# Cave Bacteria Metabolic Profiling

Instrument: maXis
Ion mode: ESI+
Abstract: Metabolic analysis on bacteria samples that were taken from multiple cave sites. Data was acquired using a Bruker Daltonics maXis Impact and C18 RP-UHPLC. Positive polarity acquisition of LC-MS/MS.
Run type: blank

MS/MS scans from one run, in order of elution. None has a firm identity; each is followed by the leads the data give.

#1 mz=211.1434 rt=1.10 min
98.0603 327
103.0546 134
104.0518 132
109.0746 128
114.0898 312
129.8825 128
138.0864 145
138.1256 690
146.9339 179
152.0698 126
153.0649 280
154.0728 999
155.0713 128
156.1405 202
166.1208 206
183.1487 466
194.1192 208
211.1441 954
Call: Neutral losses: CO to 183.1487, CH3NO to 166.1208, C3H9N to 152.0698. Main product ions: 183.1487 C10H19N2O+, 153.0649 C7H9N2O2+, 114.0898 C6H12NO+, 98.0603 C5H8NO+. [M+H]+ of C11H18N2O2; a weak lead is Cyclo(proline-leucine), CC(C)CC1NC(=O)C2CCCN2C1=O or something close to it.
Possible structures for C11H18N2O2 [M+H]+ (probability): Cyclo(proline-leucine), CC(C)CC1NC(=O)C2CCCN2C1=O, p=0.56 | CCCCC1NC(=O)C2CCCN2C1=O, p=0.03 | something else, p=0.41

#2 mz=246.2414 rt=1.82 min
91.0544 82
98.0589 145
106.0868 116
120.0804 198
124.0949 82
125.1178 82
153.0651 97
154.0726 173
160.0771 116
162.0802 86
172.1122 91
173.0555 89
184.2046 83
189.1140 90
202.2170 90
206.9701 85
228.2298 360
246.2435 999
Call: Neutral losses: H2O to 228.2298. Ion formula probably C14H32NO2+. This scan alone may not settle the call.

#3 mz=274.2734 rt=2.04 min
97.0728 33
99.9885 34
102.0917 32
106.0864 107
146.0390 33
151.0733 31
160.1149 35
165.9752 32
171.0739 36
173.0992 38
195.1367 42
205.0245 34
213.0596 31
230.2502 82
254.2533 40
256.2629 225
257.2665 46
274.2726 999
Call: Neutral losses: H2O to 256.2629. Peaks explained: 256.2629 C16H34NO+, 230.2502 C14H32NO+, 106.0864 C4H12NO2+, 102.0917 C5H12NO+. The ion is C16H36NO2+.

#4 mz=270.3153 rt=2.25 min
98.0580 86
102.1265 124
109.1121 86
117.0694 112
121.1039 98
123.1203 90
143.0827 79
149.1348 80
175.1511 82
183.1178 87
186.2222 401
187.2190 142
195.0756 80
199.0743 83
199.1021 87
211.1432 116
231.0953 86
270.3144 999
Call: Main product ions: 186.2222 C12H28N+, 102.1265 C6H16N+. Ion formula probably C18H40N+.

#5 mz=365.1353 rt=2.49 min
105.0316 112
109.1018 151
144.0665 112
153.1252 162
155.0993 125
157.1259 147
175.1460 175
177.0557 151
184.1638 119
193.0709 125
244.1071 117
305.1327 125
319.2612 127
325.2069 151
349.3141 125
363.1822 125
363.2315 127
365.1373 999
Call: Peaks explained: 177.0557 C10H9O3+, 109.1018 C8H13+. Ion formula probably C20H22NaO5+. Much of the strong signal is not assigned to this ion.

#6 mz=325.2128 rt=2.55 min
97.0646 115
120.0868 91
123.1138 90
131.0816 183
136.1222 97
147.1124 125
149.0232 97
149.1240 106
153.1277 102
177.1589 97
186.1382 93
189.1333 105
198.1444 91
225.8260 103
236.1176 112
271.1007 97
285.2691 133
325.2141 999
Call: Ion formula probably C20H30NaO2+. This ion alone may not settle the call.

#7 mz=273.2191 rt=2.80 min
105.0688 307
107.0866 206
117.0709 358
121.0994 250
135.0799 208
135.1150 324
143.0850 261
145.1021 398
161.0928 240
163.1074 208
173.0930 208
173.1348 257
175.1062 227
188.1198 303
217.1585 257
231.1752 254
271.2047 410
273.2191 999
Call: Neutral losses: C4H8 to 217.1585. Fragment formulas: 145.1021 C11H13+, 135.1150 C10H15+, 117.0709 C9H9+, 105.0688 C8H9+. Ion formula probably C19H29O+.

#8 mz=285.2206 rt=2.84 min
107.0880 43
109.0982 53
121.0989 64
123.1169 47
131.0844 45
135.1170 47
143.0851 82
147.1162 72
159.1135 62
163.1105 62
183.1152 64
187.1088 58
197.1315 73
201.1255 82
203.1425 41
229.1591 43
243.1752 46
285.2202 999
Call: Neutral losses: C3H6 to 243.1752, C4H8 to 229.1591. Fragments: 201.1255 C14H17O+, 143.0851 C11H11+. Ion formula probably C20H29O+.

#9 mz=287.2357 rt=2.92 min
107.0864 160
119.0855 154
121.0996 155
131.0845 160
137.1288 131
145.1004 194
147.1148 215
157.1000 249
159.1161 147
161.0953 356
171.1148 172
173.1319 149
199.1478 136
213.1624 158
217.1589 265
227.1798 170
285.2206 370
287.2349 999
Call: Main product ions: 217.1589 C15H21O+, 161.0953 C11H13O+. The ion is C20H31O+.

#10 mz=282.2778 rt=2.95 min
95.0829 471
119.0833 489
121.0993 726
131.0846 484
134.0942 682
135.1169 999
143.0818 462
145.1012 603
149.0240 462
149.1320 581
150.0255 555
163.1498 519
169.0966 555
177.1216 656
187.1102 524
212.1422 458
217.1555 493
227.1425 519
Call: Ion formula probably C18H36NO+. This scan alone may not settle the call. Much of the strong signal is not assigned to this ion.

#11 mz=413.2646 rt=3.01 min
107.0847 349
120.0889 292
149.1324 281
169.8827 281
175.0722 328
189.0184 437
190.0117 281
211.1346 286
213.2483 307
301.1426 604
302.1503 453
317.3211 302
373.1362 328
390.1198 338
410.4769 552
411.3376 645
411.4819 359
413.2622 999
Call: Ion formula probably C24H38NaO4+. This scan alone may not settle the call.

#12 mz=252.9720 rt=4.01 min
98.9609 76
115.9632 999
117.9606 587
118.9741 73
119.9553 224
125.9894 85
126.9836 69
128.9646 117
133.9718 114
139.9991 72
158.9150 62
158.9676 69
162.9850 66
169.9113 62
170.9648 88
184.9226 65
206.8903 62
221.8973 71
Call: Reads as inorganic or metal-containing ion. This scan alone may not settle the call.

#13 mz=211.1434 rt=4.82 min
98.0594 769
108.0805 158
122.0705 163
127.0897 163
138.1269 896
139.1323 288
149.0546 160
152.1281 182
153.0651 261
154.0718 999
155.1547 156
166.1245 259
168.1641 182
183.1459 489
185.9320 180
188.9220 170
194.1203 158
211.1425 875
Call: Peaks explained: 166.1245 C10H16NO+, 155.1547 C9H19N2+, 153.0651 C7H9N2O2+, 138.1269 C9H16N+, 108.0805 C7H10N+, 98.0594 C5H8NO+. Ion formula probably C11H19N2O2+. Much of the strong signal is not assigned to this ion.

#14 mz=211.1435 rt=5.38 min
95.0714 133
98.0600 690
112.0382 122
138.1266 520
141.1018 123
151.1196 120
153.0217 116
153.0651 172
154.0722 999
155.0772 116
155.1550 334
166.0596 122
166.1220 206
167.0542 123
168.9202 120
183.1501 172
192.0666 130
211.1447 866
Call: Neutral losses: CO to 183.1501, CH3NO to 166.1220. Peaks explained: 183.1501 C10H19N2O+, 166.1220 C10H16NO+, 155.1550 C9H19N2+, 153.0651 C7H9N2O2+, 138.1266 C9H16N+, 98.0600 C5H8NO+. [M+H]+ of C11H18N2O2; a weak lead is Cyclo(proline-leucine), CC(C)CC1NC(=O)C2CCCN2C1=O or something close to it.
Possible structures for C11H18N2O2 [M+H]+ (probability): Cyclo(proline-leucine), CC(C)CC1NC(=O)C2CCCN2C1=O, p=0.56 | something else, p=0.44

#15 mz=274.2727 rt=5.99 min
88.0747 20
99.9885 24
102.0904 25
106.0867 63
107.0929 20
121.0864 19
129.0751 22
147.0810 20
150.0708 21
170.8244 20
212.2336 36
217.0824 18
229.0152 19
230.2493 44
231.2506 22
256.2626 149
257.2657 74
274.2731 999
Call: Neutral losses: H2O to 256.2626. Main product ions: 256.2626 C16H34NO+, 230.2493 C14H32NO+, 106.0867 C4H12NO2+, 102.0904 C5H12NO+. Ion C16H36NO2+, likely [M+H]+ of C16H35NO2; structure open.

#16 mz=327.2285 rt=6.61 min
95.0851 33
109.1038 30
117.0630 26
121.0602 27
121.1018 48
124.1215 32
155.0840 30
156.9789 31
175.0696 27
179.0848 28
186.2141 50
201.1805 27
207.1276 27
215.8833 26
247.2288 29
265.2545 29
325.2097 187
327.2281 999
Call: Ion formula probably C20H32NaO2+. This ion alone may not settle the call.

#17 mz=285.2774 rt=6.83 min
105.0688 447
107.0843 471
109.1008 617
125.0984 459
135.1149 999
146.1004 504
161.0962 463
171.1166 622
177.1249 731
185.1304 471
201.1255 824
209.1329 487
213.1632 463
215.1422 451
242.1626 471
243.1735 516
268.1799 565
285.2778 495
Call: Ion formula probably C18H37O2+. This scan alone may not settle the call.

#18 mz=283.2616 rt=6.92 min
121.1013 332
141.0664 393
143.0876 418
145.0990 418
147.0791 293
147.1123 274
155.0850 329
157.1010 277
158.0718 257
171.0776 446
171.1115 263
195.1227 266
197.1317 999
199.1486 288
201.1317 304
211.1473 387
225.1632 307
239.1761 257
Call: No formula scored well. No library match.

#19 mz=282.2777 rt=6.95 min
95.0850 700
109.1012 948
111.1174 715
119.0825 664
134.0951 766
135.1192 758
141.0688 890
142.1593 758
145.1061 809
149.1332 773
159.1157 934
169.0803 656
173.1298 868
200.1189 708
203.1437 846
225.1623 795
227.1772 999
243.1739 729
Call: Ion formula probably C18H36NO+. This scan alone may not settle the call. Much of the strong signal is not assigned to this ion.

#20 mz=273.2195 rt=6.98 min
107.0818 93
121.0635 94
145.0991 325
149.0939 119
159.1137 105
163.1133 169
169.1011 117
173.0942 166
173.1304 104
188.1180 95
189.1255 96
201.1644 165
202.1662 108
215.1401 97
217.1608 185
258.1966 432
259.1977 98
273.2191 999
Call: Fragment formulas: 217.1608 C15H21O+, 173.0942 C12H13O+, 163.1133 C11H15O+. Ion formula probably C19H29O+.

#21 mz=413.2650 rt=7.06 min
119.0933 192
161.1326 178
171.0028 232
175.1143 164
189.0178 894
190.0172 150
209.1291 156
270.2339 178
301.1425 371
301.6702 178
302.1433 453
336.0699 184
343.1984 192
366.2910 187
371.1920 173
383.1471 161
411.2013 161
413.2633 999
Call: Fragments: 301.1425 C16H22NaO4+, 161.1326 C12H17+. Ion formula probably C24H38NaO4+. Much of the strong signal is not assigned to this ion.

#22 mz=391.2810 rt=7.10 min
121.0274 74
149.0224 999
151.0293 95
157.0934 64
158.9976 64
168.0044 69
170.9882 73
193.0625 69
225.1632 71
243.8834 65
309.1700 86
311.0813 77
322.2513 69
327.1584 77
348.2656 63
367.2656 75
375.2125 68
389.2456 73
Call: Fragment formulas: 149.0224 C8H5O3+, 121.0274 C7H5O2+. Ion formula probably C24H39O4+. Class: Benzene and substituted derivatives.

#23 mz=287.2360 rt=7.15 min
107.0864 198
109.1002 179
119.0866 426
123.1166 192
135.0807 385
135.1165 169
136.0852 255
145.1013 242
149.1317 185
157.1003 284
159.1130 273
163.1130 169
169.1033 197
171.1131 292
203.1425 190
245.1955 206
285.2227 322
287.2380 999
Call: Fragments: 157.1003 C12H13+, 145.1013 C11H13+, 135.0807 C9H11O+, 123.1166 C9H15+, 119.0866 C9H11+, 107.0864 C8H11+. Ion formula probably C20H31O+.

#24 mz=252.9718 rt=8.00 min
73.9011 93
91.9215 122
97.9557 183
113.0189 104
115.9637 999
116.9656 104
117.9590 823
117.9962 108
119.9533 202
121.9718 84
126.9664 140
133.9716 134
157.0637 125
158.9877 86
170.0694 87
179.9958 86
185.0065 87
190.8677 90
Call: Reads as inorganic or metal-containing ion. This scan alone may not settle the call.

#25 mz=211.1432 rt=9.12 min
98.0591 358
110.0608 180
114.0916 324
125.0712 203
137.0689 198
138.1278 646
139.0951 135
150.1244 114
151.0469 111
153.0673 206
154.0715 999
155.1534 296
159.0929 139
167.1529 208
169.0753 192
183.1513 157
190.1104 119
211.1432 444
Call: Neutral losses: CO2 to 167.1529. Fragments: 138.1278 C9H16N+, 98.0591 C5H8NO+. Ion formula probably C11H19N2O2+.
